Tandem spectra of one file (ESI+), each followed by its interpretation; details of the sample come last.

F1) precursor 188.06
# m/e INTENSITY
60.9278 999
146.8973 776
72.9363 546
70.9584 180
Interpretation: Reads as inorganic or metal-containing ion. This scan alone may not settle the call. Confidence 0.78. Retention time: 17.6 min.

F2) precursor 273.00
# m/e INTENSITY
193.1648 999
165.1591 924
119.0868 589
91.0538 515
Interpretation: Reads as inorganic or metal-containing ion. This scan alone may not settle the call. Confidence 0.78. Retention time: 17.6 min.

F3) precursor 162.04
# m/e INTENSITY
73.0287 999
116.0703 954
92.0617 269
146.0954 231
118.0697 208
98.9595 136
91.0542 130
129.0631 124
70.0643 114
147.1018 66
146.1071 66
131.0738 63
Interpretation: Low-mass fragments fit 73.0287 C3H5O2+. Retention time: 17.6 min.

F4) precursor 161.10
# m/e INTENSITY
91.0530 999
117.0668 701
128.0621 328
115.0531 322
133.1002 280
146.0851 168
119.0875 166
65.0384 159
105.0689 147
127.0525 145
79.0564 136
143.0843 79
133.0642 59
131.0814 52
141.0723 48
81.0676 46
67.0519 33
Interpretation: Unknown. Retention time: 17.6 min.

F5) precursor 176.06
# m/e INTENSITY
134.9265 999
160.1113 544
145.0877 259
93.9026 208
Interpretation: Reads as inorganic or metal-containing ion. This scan alone may not settle the call. Confidence 0.78. Retention time: 17.6 min.

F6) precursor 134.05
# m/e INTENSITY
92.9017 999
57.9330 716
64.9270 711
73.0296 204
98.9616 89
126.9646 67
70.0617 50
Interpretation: Reads as inorganic or metal-containing ion. Confidence 0.80. Retention time: 17.6 min.

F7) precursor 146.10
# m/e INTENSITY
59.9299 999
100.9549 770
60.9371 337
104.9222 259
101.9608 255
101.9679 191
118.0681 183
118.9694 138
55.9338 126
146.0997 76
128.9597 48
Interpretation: Reads as inorganic or metal-containing ion. Confidence 0.80. Retention time: 17.6 min.

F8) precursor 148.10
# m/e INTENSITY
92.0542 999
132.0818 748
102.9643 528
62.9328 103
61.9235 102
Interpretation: Reads as inorganic or metal-containing ion. This scan alone may not settle the call. Confidence 0.78. Retention time: 17.6 min.

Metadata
Sample origin: Mus musculus
Instrument: ABI Sciex 5600 TripleTOF
Study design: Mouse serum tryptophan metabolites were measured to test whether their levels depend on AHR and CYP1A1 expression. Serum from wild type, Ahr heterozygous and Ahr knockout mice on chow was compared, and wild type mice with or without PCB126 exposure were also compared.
Genotype: Ahr heterozygous (Ahr+/-)
Treatment: none (chow diet)
Material: serum
Run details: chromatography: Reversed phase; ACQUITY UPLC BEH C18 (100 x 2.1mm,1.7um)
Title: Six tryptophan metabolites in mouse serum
